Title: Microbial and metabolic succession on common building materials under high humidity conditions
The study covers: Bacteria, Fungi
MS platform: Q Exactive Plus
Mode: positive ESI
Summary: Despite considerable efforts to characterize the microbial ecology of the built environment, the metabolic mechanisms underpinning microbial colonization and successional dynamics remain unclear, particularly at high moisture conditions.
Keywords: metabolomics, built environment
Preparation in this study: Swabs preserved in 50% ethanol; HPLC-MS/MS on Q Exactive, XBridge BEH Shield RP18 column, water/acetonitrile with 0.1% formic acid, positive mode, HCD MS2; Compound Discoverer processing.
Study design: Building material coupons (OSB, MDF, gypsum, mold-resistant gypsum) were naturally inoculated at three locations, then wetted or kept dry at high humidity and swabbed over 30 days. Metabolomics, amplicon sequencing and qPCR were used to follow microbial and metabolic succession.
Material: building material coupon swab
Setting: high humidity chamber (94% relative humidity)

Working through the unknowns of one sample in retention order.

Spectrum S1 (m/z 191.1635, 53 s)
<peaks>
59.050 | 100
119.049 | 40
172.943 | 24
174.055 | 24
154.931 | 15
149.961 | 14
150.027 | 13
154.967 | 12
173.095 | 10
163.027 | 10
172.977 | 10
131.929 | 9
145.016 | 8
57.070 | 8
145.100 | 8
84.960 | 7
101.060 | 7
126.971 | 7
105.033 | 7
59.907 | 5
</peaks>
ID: Tentative composition C10H23O3+. Much of the strong signal is not assigned to this ion.

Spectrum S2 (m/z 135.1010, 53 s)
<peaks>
73.065 | 100 (C4H9O+ (loss of C2H6O2))
89.060 | 18 (C4H9O2+ (loss of C2H6O))
107.049 | 7
72.938 | 3
95.049 | 3
87.107 | 3
</peaks>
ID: [M+H]+ of C6H14O3; a weak lead is 2-(2-Ethoxyethoxy)ethanol, CCOCCOCCO or something close to it. Likely class: Organooxygen compounds. Confidence 0.52.
Candidates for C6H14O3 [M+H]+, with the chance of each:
- 2-(2-Ethoxyethoxy)ethanol, CCOCCOCCO: 0.47
- not listed: 0.53

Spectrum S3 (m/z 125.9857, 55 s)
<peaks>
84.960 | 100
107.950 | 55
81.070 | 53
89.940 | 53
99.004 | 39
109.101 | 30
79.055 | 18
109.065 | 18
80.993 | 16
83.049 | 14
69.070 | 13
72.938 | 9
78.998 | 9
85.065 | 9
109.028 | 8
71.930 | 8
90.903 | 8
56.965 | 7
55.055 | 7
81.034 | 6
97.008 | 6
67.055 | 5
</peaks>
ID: Reads as inorganic or metal-containing ion. A better scan would help confirm this. Confidence 0.78.

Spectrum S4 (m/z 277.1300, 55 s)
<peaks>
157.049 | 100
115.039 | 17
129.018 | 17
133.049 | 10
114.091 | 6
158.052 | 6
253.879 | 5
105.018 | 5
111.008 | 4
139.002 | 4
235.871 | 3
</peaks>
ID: Low-mass fragments fit 115.039 C5H7O3+, 114.091 C6H12NO+. No formula scored well. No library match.

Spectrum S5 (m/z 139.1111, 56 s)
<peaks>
84.960 | 100
83.049 | 41 (C5H7O+ (loss of C4H8))
139.111 | 36 (C9H15O+ precursor)
93.070 | 29 (C7H9+ (loss of C2H6O))
121.101 | 19 (C9H13+ (loss of H2O))
69.070 | 15 (C5H9+ (loss of C4H6O))
81.070 | 12 (C6H9+ (loss of C3H6O))
56.965 | 12
95.086 | 12 (C7H11+ (loss of C2H4O))
79.055 | 10 (C6H7+ (loss of C3H8O))
97.065 | 10 (C6H9O+ (loss of C3H6))
102.970 | 8
121.029 | 7
69.034 | 5 (C4H5O+ (loss of C5H10))
67.055 | 3
55.018 | 3
98.961 | 2
</peaks>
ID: The ion is C9H15O+. Confidence 1.00.
Candidates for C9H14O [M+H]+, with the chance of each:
- Trans,cis-2,6-Nonadienal, CCC=CCCC=CC=O: 0.08
- 7-methyloct-6-en-1-yn-3-ol, C#CC(O)CCC=C(C)C: 0.05
- CC(C)C1C=CC(=O)CC1: 0.05
- not listed: 0.82

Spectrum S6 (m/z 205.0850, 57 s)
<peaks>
149.023 | 100 (C8H5O3+ (loss of C4H8))
163.940 | 27
87.044 | 17 (C4H7O2+)
57.071 | 12 (C4H9+)
128.951 | 9
135.945 | 7
113.964 | 7
150.027 | 4
55.935 | 3
109.101 | 3
96.961 | 2
114.972 | 2
181.950 | 2
105.935 | 2
73.946 | 2
141.959 | 2
148.810 | 2
</peaks>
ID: Tentative composition C12H13O3+. A better scan would help confirm this. Confidence 0.76.
Candidates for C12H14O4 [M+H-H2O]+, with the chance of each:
- Monobutyl phthalate, CCCCOC(=O)c1ccccc1C(=O)O: 0.20
- Diethyl phthalate, CCOC(=O)c1ccccc1C(=O)OCC: 0.03
- not listed: 0.77

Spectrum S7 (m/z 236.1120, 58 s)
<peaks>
159.065 | 100 (C7H11O4+ (loss of C2H7NO2))
113.964 | 30
101.060 | 29 (C5H9O2+)
191.059 | 25
154.932 | 14
194.940 | 11
172.942 | 11
218.110 | 11
209.069 | 10
207.031 | 10
179.106 | 9
57.034 | 9 (C3H5O+)
177.949 | 8
59.050 | 8 (C3H7O+)
213.924 | 8
191.177 | 8
81.070 | 7 (C6H9+)
150.984 | 7
217.954 | 7
90.977 | 7
89.060 | 5 (C4H9O2+)
69.070 | 5 (C5H9+)
</peaks>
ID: [M+NH4]+ of C9H14O6; probably triacetin, CC(=O)OCC(COC(C)=O)OC(C)=O or a near isomer. Confidence 0.75.
Candidates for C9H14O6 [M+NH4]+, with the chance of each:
- triacetin, CC(=O)OCC(COC(C)=O)OC(C)=O: 0.37
- 1,1-diacetyloxypropan-2-yl acetate, CC(=O)OC(C)C(OC(C)=O)OC(C)=O: 0.07
- not listed: 0.56

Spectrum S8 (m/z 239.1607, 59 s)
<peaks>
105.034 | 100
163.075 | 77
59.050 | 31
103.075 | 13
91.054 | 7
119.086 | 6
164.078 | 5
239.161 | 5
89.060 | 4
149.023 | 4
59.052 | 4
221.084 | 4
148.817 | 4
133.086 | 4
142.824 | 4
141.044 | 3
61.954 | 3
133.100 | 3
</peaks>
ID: Tentative composition C12H24NaO3+. Another ion of the same compound would help confirm this.

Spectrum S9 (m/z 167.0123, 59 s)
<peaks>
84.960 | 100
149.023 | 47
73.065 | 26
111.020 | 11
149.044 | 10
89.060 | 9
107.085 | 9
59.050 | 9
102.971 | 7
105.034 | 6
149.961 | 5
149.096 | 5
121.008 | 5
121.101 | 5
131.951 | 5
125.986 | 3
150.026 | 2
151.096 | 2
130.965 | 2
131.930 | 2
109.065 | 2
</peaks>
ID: Low-mass fragments fit 59.050 C3H7O+. No formula scored well. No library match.

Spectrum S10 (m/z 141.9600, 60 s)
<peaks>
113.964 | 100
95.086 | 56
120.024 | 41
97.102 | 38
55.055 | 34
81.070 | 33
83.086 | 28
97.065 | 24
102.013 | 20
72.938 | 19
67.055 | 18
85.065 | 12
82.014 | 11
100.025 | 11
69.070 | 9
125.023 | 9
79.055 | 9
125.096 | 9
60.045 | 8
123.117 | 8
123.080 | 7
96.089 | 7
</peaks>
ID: No formula scored well. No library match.

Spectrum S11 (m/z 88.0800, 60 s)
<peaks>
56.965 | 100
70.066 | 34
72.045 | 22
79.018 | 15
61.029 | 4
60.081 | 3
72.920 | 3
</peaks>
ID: No formula scored well. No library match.

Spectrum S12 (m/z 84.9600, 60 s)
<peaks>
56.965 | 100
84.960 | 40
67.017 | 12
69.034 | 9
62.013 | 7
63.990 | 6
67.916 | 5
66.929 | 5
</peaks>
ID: Mass differences fit CO to 56.965. No formula scored well. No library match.

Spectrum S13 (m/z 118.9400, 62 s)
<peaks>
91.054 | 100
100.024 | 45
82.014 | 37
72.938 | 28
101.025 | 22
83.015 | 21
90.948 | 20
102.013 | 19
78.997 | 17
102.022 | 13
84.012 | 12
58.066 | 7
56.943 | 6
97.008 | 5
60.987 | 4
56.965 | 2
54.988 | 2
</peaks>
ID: No formula scored well. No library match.

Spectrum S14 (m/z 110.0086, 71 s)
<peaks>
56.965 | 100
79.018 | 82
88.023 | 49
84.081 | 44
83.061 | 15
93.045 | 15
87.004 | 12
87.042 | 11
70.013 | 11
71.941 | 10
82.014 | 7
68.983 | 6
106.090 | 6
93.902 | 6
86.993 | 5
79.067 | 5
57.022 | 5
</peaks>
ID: No formula scored well. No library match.

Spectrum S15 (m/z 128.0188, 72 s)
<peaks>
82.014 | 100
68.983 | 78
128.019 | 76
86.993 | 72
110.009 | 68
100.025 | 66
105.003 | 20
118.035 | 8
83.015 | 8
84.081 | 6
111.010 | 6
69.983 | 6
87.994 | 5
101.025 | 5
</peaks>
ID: Probably not a sample metabolite as such: magnesium adduct ion, MgC3H6NO3+. Confidence 0.56.

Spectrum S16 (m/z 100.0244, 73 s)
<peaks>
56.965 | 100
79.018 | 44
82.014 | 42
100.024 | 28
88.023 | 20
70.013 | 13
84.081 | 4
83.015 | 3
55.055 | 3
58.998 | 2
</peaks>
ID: Mass differences fit H2O to 82.014. No formula scored well. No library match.

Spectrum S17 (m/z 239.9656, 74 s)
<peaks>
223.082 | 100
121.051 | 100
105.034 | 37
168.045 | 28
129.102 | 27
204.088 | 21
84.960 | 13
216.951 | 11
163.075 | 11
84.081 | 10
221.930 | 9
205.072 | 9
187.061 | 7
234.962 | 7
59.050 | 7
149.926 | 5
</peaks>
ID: Reads as inorganic or metal-containing ion. A better scan would help confirm this. Confidence 0.78.

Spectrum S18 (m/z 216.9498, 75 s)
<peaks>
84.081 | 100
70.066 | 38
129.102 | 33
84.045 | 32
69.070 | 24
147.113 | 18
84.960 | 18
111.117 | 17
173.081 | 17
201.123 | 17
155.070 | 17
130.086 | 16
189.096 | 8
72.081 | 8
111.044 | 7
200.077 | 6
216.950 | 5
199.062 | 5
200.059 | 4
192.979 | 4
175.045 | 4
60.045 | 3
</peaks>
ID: Reads as inorganic or metal-containing ion. A better scan would help confirm this. Confidence 0.78.

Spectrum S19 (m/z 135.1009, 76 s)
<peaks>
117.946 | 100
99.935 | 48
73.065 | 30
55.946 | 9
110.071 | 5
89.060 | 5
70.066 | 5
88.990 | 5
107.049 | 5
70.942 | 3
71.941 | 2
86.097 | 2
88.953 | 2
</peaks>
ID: The ion is C6H15O3+. Much of the strong signal is not assigned to this ion.

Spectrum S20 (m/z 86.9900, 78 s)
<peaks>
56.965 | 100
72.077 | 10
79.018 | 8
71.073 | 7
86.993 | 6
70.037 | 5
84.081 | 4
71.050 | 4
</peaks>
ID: Reads as inorganic or metal-containing ion. A better scan would help confirm this. Confidence 0.78.

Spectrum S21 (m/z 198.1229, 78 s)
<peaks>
95.061 | 100 (C5H7N2+)
154.133 | 84 (C8H16N3+ (loss of CO2))
60.081 | 31 (C3H10N+ protonated trimethylamine)
198.123 | 20 (C9H16N3O2+ precursor)
155.138 | 4
96.064 | 4
</peaks>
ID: Likely Hercynine, C[N+](C)(C)C(Cc1cnc[nH]1)C(=O)[O-] (C9H15N3O2, [M+H]+). Likely class: Carboxylic acids and derivatives. Confidence 0.71.
Candidates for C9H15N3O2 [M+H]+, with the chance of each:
- Hercynine, C[N+](C)(C)C(Cc1cnc[nH]1)C(=O)[O-]: 0.71
- not listed: 0.29

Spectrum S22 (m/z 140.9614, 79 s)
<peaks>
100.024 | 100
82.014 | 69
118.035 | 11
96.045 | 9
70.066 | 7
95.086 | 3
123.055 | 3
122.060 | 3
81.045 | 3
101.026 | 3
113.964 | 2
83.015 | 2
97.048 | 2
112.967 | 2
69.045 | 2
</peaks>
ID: No formula scored well. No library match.
